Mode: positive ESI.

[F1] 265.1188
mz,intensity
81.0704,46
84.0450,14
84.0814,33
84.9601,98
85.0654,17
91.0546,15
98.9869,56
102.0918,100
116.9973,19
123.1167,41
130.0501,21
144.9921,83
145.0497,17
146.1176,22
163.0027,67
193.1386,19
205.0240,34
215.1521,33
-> [M+H]+ of C13H16N2O4: Phenylacetylglutamine, NC(=O)CCC(NC(=O)Cc1ccccc1)C(=O)O. Likely class: Carboxylic acids and derivatives. This scan alone may not settle the call. Confidence 0.93. Retention time: 18 s.
Chance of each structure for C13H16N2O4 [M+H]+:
  93% Phenylacetylglutamine, NC(=O)CCC(NC(=O)Cc1ccccc1)C(=O)O
  7% none of these

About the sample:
Acquired on: Q Exactive Plus
Study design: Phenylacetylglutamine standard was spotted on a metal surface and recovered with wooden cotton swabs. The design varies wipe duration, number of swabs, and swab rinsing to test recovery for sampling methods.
Sample: dose: 100 uM; standard state: dried; run type: standard; material: phenylacetylglutamine
Project: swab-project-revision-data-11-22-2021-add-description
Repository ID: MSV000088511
